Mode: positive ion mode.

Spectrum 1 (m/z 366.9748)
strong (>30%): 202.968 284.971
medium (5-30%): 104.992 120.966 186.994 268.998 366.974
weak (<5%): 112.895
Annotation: Reads as inorganic or metal-containing ion. It comes off at 0.4 min.

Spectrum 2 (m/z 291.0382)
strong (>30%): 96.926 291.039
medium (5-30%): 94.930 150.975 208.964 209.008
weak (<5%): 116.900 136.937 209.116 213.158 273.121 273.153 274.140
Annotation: Reads as inorganic or metal-containing ion. It comes off at 0.4 min.

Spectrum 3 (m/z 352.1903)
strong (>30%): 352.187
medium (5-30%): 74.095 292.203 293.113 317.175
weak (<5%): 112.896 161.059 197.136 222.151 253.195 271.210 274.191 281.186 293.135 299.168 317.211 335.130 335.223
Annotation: Losses from the precursor: C3H9N to 293.113. Fragments with one fitting formula: 74.095 C4H12N+. It comes off at 0.5 min.

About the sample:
Method: QTOF positive mode
Run type: pooled QC
Data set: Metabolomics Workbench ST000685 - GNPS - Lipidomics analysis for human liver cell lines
